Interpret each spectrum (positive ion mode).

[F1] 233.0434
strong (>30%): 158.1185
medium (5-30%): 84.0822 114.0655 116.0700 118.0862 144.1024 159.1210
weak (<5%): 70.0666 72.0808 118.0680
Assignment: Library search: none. No confident formula. By mass alone: 84.0822 C5H10N+. RT 18 s.

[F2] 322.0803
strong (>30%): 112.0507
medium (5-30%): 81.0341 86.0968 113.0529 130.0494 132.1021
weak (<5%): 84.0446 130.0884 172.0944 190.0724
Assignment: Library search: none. Ranked ion formulas (unconfirmed): C12H12N5O6+ (score 0.40, explains 64%). By mass alone: 112.0507 C4H6N3O+, 86.0968 C5H12N+. RT 31 s.

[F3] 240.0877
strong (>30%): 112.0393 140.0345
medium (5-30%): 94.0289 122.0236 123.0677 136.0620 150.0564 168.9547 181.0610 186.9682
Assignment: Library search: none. Ranked ion formulas (unconfirmed): C11H14NO5+ (score 0.81, explains 59%). Top candidate: [M+H]+ of C11H13NO5. Under C11H14NO5+: fragments: 150.0564 C8H8NO2+, 140.0345 C6H6NO3+, 136.0620 C4H10NO4+, 122.0236 C6H4NO2+, 112.0393 C5H6NO2+, 94.0289 C5H4NO+. Neutral losses: C6H10O4 to 94.0289. RT 35 s.

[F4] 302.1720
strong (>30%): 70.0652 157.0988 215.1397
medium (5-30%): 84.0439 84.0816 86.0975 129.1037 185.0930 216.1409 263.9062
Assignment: Tentatively Ser-Pro-Val, CC(C)C(NC(=O)C1CCCN1C(=O)C(N)CO)C(=O)O or a related isomer (C13H23N3O5, [M+H]+). Estimated probability 0.52. RT 81 s.
Fragment ions: 215.1397: C10H19N2O3+; 185.0930: C8H13N2O3+; 157.0988: C7H13N2O2+; 129.1037: C6H13N2O+; 86.0975: C5H12N+; 84.0816: C5H10N+; 84.0439: C4H6NO+; 70.0652: C4H8N+
Ranked candidates for C13H23N3O5 [M+H]+: Ser-Pro-Val, CC(C)C(NC(=O)C1CCCN1C(=O)C(N)CO)C(=O)O 52%; none of these 48%

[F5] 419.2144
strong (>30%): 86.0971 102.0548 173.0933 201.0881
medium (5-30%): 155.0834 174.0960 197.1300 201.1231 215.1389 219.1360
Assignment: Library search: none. No confident formula. By mass alone: 102.0548 C4H8NO2+, 86.0971 C5H12N+. RT 99 s.

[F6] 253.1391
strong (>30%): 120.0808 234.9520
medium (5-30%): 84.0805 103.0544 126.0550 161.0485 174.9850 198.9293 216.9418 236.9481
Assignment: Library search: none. No confident formula. By mass alone: 103.0544 C8H7+, 84.0805 C5H10N+. RT 111 s.

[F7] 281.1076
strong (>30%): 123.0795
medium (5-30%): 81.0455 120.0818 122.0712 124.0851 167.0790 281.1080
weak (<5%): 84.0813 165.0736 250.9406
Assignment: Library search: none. Ranked ion formulas (unconfirmed): C12H17N4O2S+ (score 0.33, explains 69%). By mass alone: 122.0712 C6H8N3+, 120.0818 C8H10N+, 81.0455 C4H5N2+. RT 122 s.

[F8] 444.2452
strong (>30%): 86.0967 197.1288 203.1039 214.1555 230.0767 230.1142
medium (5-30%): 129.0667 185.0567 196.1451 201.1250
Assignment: Tentative composition C19H34N5O7+. A better scan would help confirm this. Estimated probability 0.63. RT 159 s.
Fragment ions: 230.1142: C9H16N3O4+; 214.1555: C10H20N3O2+; 203.1039: C8H15N2O4+; 201.1250: C9H17N2O3+; 197.1288: C10H17N2O2+; 196.1451: C10H18N3O+; 185.0567: C7H9N2O4+; 129.0667: C5H9N2O2+; 86.0967: C5H12N+

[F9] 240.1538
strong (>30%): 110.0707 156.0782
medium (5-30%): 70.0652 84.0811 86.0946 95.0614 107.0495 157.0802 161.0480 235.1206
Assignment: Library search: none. No confident formula. By mass alone: 95.0614 C5H7N2+, 84.0811 C5H10N+, 70.0652 C4H8N+. RT 173 s.

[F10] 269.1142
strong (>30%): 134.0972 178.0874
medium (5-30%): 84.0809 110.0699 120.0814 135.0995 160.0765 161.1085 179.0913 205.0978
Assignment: Ion C12H17N2O5+, likely [M+H]+ of C12H16N2O5; structure open. Likely class: Carboxylic acids and derivatives. Estimated probability 0.90. RT 174 s.
Fragment ions: 205.0978: C11H13N2O2+; 178.0874: C10H12NO2+; 161.1085: C10H13N2+; 160.0765: C10H10NO+; 134.0972: C9H12N+; 120.0814: C8H10N+; 84.0809: C5H10N+
Ranked candidates for C12H16N2O5 [M+H]+: NC(CCCCn1c(C=O)ccc1C(=O)O)C(=O)O (in silico) 19%; none of these 81%

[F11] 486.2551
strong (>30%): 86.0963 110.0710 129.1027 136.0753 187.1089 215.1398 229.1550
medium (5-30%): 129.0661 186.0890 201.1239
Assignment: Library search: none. No confident formula. By mass alone: 129.0661 C5H9N2O2+, 86.0963 C5H12N+. RT 175 s.

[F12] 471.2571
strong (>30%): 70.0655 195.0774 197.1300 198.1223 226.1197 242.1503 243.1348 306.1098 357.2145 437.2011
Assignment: Ion C20H35N6O7+, likely [M+H]+ of C20H34N6O7; structure open. Estimated probability 0.85. RT 177 s.
Fragment ions: 357.2145: C16H29N4O5+; 306.1098: C16H18O6+•; 243.1348: C11H19N2O4+; 242.1503: C11H20N3O3+; 226.1197: C10H16N3O3+; 198.1223: C7H14N6O+•; 197.1300: C10H17N2O2+; 195.0774: C9H11N2O3+; 70.0655: C4H8N+
Ranked candidates for C20H34N6O7 [M+H]+: CC(C)CC(NC(=O)C(CCC(N)=O)NC(=O)C1CCCN1C(=O)C(N)CC(N)=O)C(=O)O (in silico) 12%; CCC(C)C(NC(=O)C(CCC(N)=O)NC(=O)C1CCCN1C(=O)C(N)CC(N)=O)C(=O)O (in silico) 7%; none of these 81%

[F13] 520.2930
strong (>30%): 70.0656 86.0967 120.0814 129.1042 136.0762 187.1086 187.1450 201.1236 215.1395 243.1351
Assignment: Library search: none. No confident formula. By mass alone: 120.0814 C8H10N+, 86.0967 C5H12N+, 70.0656 C4H8N+. RT 188 s.

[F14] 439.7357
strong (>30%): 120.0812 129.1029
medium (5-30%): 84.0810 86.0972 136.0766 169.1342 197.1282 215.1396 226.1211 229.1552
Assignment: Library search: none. No confident formula. By mass alone: 120.0812 C8H10N+, 86.0972 C5H12N+, 84.0810 C5H10N+. RT 196 s.

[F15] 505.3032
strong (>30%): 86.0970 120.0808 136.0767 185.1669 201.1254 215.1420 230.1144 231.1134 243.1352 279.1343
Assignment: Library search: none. No confident formula. By mass alone: 136.0767 C8H10NO+, 120.0808 C8H10N+, 86.0970 C5H12N+. RT 216 s.

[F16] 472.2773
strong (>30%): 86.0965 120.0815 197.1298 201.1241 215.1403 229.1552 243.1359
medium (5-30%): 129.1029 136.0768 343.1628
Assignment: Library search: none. No confident formula. By mass alone: 136.0768 C8H10NO+, 120.0815 C8H10N+, 86.0965 C5H12N+. RT 227 s.

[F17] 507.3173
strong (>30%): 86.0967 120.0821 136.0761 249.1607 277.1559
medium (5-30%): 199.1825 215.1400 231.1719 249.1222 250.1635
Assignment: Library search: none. No confident formula. By mass alone: 120.0821 C8H10N+, 86.0967 C5H12N+. RT 237 s.

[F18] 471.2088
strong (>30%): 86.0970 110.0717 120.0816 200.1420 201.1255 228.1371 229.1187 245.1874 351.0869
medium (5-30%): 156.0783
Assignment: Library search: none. No confident formula. By mass alone: 120.0816 C8H10N+, 110.0717 C5H8N3+, 86.0970 C5H12N+. RT 237 s.

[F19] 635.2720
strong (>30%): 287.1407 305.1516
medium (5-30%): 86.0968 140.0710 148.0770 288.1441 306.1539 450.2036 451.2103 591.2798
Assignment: Ion C33H39N4O9+, likely [M+H]+ of C33H38N4O9; structure open. A better scan would help confirm this. Estimated probability 0.80. RT 240 s.
Fragment ions: 451.2103: C22H31N2O8+; 450.2036: C25H28N3O5+; 305.1516: C16H21N2O4+; 287.1407: C16H19N2O3+; 148.0770: C9H10NO+; 140.0710: C7H10NO2+; 86.0968: C5H12N+

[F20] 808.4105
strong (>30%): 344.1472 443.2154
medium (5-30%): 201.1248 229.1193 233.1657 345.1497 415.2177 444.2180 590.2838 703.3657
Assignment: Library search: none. No confident formula. RT 251 s.

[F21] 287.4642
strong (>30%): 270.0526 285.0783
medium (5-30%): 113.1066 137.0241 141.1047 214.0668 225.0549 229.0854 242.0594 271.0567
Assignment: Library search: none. No confident formula. RT 262 s.

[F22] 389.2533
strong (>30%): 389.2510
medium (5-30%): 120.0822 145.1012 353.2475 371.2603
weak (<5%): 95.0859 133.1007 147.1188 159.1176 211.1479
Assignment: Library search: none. No confident formula. By mass alone: 159.1176 C12H15+, 145.1012 C11H13+, 120.0822 C8H10N+, 95.0859 C7H11+. RT 269 s.

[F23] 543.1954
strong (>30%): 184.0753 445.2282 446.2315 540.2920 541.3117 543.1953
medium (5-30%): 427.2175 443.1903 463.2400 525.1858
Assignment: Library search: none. No confident formula. Neutral losses: H2O to 525.1858, SO3 to 463.2400. RT 288 s.

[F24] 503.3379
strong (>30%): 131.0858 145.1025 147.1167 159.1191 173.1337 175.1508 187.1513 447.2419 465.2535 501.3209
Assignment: The ion is C30H47O6+. RT 310 s.

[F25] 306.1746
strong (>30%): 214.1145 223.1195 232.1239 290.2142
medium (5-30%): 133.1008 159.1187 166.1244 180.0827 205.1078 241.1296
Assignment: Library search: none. No confident formula. By mass alone: 159.1187 C12H15+. RT 325 s.

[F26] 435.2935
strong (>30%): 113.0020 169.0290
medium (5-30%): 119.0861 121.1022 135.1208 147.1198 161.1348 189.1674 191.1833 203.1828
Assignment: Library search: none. No confident formula. By mass alone: 121.1022 C9H13+, 119.0861 C9H11+. RT 484 s.

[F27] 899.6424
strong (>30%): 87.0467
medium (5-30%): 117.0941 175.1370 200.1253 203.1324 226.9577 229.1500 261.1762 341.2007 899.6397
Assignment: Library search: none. No confident formula. RT 650 s.

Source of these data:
Organism: Mus musculus
MS platform: maXis
Preparation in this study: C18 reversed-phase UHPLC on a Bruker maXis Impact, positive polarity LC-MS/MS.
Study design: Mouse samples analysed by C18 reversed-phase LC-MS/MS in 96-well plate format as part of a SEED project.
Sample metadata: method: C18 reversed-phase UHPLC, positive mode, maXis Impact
Study: SEED - select analysis files
Tags: SEED
Repository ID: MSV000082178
